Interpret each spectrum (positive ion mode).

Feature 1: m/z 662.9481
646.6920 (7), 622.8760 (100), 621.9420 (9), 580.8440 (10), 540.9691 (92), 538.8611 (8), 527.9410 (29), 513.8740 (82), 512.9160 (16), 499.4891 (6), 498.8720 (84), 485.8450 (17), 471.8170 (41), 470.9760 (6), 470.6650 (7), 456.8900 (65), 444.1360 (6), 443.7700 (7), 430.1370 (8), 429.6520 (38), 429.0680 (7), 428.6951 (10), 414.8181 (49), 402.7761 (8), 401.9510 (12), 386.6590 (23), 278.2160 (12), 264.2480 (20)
Reads as inorganic or metal-containing ion. Eluted at 2196 s.

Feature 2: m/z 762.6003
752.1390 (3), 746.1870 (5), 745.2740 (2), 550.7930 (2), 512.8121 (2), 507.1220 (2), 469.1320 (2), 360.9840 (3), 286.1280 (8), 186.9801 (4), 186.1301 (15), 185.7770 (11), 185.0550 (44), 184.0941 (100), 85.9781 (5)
Ion formula probably C42H85NO8P+. Eluted at 2197 s.

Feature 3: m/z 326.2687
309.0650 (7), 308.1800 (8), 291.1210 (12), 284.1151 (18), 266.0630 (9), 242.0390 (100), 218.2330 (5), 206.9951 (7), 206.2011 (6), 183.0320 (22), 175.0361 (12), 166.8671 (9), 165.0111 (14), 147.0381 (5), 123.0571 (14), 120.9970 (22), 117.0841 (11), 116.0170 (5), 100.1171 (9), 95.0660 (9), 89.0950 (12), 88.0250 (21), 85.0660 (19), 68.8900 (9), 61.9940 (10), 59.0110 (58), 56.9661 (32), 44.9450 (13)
Ion formula probably C19H36NO3+. Some main peaks are unassigned, so the spectrum may be mixed. Eluted at 2197 s.

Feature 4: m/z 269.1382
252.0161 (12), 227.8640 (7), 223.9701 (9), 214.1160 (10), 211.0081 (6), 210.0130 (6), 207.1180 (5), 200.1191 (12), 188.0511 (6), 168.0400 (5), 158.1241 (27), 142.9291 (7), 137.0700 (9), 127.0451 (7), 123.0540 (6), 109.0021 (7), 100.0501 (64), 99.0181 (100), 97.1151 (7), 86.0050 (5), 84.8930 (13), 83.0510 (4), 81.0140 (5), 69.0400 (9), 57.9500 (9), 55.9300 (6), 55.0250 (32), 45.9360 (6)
No confident formula. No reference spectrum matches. Eluted at 2196 s.

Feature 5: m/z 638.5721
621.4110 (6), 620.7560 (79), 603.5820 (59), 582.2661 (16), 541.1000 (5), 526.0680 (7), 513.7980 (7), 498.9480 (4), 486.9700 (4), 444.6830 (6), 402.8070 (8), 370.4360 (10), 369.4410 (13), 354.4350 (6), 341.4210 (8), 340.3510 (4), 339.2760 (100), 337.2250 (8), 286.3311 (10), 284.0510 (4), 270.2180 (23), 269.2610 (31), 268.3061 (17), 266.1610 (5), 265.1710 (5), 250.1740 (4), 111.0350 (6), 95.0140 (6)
Ion formula probably C39H76NO5+. A better scan would help confirm this. Some main peaks are unassigned, so the spectrum may be mixed. Eluted at 2197 s.

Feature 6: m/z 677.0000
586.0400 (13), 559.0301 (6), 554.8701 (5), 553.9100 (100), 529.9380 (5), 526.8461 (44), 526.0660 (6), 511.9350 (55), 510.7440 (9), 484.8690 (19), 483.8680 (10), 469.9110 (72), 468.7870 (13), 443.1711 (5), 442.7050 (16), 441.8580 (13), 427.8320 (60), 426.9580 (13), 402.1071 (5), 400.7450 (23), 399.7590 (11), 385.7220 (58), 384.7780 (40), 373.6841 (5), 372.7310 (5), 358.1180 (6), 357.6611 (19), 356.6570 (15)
Reads as inorganic or metal-containing ion. Eluted at 2197 s.

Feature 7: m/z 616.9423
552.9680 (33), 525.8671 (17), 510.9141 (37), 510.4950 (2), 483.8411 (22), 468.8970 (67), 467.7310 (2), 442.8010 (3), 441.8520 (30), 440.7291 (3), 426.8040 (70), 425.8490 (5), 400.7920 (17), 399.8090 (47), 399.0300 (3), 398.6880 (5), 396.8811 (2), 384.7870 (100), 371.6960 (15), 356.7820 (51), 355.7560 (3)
Reads as inorganic or metal-containing ion. Eluted at 2197 s.

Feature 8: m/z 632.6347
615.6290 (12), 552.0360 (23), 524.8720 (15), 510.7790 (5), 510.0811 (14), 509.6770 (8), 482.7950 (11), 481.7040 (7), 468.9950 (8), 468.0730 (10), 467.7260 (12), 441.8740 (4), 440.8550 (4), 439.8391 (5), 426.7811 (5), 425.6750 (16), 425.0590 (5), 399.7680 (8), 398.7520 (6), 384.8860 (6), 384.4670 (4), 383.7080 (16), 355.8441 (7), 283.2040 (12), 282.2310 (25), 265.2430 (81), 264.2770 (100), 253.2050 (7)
Composition C42H82NO2+; not identified further. A better scan would help confirm this. Some main peaks are unassigned, so the spectrum may be mixed. Eluted at 2196 s.

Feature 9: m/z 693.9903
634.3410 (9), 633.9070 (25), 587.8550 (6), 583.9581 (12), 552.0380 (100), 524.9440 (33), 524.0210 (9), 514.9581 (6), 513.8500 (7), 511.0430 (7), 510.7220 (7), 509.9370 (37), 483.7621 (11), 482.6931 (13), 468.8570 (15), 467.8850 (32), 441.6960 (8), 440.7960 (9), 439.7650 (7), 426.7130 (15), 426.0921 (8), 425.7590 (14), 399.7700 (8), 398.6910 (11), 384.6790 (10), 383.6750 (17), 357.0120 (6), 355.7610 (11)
Reads as inorganic or metal-containing ion. Eluted at 2198 s.

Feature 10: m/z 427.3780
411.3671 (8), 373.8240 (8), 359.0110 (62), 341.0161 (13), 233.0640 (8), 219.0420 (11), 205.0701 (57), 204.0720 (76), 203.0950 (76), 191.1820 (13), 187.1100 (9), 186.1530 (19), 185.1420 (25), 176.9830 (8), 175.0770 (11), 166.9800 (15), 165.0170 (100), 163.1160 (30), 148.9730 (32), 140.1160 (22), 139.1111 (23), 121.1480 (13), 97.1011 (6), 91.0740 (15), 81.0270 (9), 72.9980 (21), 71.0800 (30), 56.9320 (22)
Ion formula probably C26H51O4+. Some main peaks are unassigned, so the spectrum may be mixed. Eluted at 2196 s.

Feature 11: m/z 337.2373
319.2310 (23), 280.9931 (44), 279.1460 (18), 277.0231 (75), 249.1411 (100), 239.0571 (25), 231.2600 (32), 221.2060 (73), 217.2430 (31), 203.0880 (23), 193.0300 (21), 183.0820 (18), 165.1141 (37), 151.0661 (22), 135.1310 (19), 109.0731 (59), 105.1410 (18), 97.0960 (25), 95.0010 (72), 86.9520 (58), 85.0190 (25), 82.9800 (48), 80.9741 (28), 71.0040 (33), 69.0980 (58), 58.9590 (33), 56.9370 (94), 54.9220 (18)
Ion formula probably C20H33O4+. Some main peaks are unassigned, so the spectrum may be mixed. Eluted at 2196 s.

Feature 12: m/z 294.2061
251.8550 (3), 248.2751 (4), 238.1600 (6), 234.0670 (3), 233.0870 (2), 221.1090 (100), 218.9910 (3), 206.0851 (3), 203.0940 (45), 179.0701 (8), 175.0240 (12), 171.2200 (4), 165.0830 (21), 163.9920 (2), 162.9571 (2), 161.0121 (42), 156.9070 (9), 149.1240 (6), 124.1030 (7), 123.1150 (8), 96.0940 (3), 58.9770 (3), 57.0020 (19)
Ion formula probably C17H28NO3+. Some main peaks are unassigned, so the spectrum may be mixed. Eluted at 2198 s.

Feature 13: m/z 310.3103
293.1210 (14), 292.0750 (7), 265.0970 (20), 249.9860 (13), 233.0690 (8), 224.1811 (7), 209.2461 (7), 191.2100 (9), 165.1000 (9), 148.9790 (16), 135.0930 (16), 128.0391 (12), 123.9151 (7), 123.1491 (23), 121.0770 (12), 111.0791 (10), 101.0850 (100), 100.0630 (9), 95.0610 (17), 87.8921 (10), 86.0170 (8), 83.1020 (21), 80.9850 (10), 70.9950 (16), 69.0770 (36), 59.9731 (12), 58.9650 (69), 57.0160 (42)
Ion formula probably C20H40NO+. Some main peaks are unassigned, so the spectrum may be mixed. Eluted at 2197 s.

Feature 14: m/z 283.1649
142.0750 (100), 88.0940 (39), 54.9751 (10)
Ion formula probably C14H23N2O4+. A better scan would help confirm this. Eluted at 2196 s.

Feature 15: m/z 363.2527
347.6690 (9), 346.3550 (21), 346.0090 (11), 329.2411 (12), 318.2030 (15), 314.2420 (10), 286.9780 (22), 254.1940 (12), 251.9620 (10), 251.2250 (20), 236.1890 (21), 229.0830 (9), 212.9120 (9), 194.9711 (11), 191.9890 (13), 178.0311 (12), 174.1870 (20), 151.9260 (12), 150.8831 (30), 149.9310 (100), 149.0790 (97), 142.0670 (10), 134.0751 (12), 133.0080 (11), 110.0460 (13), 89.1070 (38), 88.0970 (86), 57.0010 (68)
Ion formula probably C22H35O4+. Some main peaks are unassigned, so the spectrum may be mixed. Eluted at 2197 s.

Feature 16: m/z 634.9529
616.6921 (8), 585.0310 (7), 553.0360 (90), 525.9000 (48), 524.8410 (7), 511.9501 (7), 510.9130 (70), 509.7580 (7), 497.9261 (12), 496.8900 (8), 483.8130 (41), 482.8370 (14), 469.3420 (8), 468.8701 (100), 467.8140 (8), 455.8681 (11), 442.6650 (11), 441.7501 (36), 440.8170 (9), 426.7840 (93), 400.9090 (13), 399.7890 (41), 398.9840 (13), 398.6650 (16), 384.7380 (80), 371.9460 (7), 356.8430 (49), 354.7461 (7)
Reads as inorganic or metal-containing ion. Eluted at 2196 s.

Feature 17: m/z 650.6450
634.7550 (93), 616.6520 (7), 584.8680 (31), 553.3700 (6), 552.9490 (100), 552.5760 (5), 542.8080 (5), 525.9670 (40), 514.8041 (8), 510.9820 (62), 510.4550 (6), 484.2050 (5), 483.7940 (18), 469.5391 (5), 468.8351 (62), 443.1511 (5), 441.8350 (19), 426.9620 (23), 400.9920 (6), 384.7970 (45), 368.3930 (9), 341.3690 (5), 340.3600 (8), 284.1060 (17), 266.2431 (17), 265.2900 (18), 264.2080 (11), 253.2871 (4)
Ion formula probably C42H84NO3+. A better scan would help confirm this. Some main peaks are unassigned, so the spectrum may be mixed. Eluted at 2197 s.

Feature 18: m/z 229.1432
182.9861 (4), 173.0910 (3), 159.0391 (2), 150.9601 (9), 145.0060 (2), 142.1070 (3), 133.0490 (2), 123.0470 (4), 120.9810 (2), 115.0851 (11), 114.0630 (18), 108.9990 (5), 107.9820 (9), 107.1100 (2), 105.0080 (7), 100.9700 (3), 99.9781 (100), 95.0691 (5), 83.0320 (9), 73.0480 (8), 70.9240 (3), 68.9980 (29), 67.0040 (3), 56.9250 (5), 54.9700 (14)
Ion formula probably C12H21O4+. Another ion of the same compound would help confirm this. Eluted at 2197 s.

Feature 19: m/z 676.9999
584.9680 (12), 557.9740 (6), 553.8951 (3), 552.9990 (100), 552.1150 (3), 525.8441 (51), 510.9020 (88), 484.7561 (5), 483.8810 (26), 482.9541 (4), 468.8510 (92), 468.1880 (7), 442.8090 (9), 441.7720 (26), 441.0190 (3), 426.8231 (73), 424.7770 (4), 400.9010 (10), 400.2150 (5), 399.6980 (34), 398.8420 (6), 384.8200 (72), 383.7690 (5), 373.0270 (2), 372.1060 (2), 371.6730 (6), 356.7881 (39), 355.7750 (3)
Reads as inorganic or metal-containing ion. Eluted at 2196 s.

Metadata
Source: Homo sapiens
Mass spectrometer: Orbitrap Eclipse
Preparation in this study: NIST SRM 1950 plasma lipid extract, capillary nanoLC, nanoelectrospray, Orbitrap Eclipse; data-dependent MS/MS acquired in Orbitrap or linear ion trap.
Study design: Lipidomics of NIST SRM 1950 reference plasma was used to test a capillary LC/nanoelectrospray method on an Orbitrap Tribrid instrument. MS/MS acquisition in the Orbitrap analyzer was compared with acquisition in the quadrupole linear ion trap (QLT), each in triplicate.
Method: MS/MS in quadrupole linear ion trap
Material: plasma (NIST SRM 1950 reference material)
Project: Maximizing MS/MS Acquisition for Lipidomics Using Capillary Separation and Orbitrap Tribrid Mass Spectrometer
Tags: lipidomics, nanoLC, tribrid instrument
